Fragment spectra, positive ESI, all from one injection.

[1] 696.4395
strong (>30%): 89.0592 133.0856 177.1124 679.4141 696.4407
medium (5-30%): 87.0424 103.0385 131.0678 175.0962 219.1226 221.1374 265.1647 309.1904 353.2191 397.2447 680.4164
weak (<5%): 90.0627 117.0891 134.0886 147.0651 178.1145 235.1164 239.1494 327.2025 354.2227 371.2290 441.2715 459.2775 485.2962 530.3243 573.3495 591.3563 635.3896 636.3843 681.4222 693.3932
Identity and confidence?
By mass alone: 133.0856 C6H13O3+, 103.0385 C4H7O3+, 89.0592 C4H9O2+. Commonly read as 133.0856 (polyethylene glycol unit), 89.0592 (polyethylene glycol unit), though other structures fit. Observed at 161 s.

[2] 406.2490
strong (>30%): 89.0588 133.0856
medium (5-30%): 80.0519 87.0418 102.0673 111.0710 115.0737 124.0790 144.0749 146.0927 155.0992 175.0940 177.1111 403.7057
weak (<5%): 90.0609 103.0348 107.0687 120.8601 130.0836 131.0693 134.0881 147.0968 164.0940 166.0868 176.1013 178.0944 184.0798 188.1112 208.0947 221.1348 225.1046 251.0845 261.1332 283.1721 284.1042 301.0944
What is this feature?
By mass alone: 133.0856 C6H13O3+, 89.0588 C4H9O2+. Commonly read as 133.0856 (polyethylene glycol unit), 89.0588 (polyethylene glycol unit), though other structures fit. Observed at 164 s.

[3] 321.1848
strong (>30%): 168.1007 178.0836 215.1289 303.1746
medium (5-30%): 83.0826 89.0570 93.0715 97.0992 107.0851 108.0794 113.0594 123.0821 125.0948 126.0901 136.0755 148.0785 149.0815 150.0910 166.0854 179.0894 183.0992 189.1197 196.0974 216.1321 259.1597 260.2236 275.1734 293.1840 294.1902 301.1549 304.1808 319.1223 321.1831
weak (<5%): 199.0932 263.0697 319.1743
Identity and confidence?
By mass alone: 113.0594 C6H9O2+, 108.0794 C7H10N+, 107.0851 C8H11+. Observed at 170 s.

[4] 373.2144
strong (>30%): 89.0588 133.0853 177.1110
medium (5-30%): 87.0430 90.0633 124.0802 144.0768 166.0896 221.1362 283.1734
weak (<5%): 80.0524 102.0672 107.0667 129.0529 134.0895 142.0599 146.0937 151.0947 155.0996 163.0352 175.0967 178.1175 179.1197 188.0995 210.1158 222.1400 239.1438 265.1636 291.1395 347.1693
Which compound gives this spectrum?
Probably not a sample metabolite as such: magnesium adduct ion, MgC11H33N4O8+. Observed at 162 s.

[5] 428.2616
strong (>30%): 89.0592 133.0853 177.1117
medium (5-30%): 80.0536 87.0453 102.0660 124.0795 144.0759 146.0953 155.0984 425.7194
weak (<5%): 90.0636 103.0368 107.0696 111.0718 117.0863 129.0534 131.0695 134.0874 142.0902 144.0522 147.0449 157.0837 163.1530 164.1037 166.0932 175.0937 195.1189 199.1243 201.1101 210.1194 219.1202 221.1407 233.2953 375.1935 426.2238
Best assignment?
Tentative composition C22H38NO7+. A better scan would help confirm this. Observed at 165 s.
Peaks:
  177.1117 = C8H17O4+
  146.0953 = C10H12N+
  133.0853 = C6H13O3+
  131.0695 = C6H11O3+
  89.0592 = C4H9O2+

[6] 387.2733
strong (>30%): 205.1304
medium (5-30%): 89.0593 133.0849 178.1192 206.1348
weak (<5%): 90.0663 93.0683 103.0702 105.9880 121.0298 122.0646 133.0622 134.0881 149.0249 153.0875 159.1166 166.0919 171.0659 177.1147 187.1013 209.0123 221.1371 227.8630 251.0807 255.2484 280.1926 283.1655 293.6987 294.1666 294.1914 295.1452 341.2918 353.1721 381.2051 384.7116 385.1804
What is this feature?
Composition C20H36N4NaO2+; not identified further. A better scan would help confirm this. Observed at 166 s.
Peaks:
  205.1304 = C10H18N2NaO+ (C10H18N2O lost)
  178.1192 = C9H17NNaO+

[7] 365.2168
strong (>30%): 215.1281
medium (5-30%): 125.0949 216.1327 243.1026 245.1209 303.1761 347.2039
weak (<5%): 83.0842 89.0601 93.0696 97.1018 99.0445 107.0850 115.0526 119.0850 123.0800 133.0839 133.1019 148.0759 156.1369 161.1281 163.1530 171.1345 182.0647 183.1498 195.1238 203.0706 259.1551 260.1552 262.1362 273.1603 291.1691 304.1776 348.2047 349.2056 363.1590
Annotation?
Composition C17H33O8+; not identified further. A better scan would help confirm this. Observed at 173 s.

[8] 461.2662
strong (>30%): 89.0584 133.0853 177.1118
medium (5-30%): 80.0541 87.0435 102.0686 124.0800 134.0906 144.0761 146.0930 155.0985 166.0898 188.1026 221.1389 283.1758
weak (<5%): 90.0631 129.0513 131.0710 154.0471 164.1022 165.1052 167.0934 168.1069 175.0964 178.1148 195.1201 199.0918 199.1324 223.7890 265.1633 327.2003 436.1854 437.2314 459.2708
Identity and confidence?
By mass alone: 133.0853 C6H13O3+, 89.0584 C4H9O2+, 87.0435 C4H7O2+. Commonly read as 133.0853 (polyethylene glycol unit), 89.0584 (polyethylene glycol unit), though other structures fit. Observed at 167 s.

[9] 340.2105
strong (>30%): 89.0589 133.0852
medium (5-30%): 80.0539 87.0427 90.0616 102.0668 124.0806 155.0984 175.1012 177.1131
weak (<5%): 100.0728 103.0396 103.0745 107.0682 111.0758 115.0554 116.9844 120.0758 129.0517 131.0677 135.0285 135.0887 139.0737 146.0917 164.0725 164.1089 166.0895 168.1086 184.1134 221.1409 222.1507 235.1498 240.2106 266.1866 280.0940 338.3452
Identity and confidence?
By mass alone: 133.0852 C6H13O3+, 89.0589 C4H9O2+, 87.0427 C4H7O2+. Commonly read as 133.0852 (polyethylene glycol unit), 89.0589 (polyethylene glycol unit), though other structures fit. Ranked ion formulas (unconfirmed): C18H30NO5+ (score 0.41, explains 55%). Observed at 161 s.

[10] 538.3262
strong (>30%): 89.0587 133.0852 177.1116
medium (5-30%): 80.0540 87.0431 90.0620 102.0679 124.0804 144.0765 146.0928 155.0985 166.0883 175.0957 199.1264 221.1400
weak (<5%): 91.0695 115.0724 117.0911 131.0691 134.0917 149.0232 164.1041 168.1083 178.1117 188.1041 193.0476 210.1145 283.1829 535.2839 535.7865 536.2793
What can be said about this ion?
By mass alone: 133.0852 C6H13O3+, 89.0587 C4H9O2+, 87.0431 C4H7O2+. Commonly read as 133.0852 (polyethylene glycol unit), 89.0587 (polyethylene glycol unit), though other structures fit. Observed at 169 s.

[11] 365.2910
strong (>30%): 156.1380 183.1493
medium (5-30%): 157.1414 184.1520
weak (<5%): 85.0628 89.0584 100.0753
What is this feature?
Composition C20H37N4O2+; not identified further. This ion alone may not settle the call. Observed at 164 s.

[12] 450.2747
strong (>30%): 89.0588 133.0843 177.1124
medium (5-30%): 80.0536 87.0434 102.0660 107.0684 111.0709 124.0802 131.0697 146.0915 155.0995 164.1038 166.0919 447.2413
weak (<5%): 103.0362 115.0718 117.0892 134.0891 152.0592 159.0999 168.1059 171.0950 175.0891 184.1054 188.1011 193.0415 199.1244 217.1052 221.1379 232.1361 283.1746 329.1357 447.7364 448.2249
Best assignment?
By mass alone: 146.0915 C5H12N3O2+, 131.0697 C6H11O3+, 89.0588 C4H9O2+, 87.0434 C4H7O2+. Commonly read as 89.0588 (polyethylene glycol unit), though other structures fit. Observed at 167 s.

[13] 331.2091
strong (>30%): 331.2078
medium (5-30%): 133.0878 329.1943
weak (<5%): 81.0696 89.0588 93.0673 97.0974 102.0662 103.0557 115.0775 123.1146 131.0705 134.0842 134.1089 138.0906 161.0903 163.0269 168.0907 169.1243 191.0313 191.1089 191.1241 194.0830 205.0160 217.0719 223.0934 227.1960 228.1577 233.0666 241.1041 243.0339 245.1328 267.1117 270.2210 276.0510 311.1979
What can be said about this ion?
By mass alone: 138.0906 C8H12NO+, 89.0588 C4H9O2+, 81.0696 C6H9+. Commonly read as 89.0588 (polyethylene glycol unit), though other structures fit. Observed at 167 s.

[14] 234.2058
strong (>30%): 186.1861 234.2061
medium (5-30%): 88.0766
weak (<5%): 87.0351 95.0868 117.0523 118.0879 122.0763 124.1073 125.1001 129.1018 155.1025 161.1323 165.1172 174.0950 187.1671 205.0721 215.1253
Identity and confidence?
Tentative composition C12H28NO3+. The call may need more than this one scan. Observed at 172 s.

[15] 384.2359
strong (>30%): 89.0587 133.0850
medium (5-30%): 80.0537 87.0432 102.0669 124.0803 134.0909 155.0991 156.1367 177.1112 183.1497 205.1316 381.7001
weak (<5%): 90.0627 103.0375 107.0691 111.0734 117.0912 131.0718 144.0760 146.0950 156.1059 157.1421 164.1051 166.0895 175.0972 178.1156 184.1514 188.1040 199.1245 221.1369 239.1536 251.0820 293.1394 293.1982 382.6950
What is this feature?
By mass alone: 89.0587 C4H9O2+, 87.0432 C4H7O2+. Commonly read as 89.0587 (polyethylene glycol unit), though other structures fit. Ranked ion formulas (unconfirmed): C20H34NO6+ (score 0.10, explains 54%). Observed at 163 s.

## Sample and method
Organism: Homo sapiens
Instrument: maXis
This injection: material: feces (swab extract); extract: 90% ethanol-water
Study: AMG Veg 500 09222016
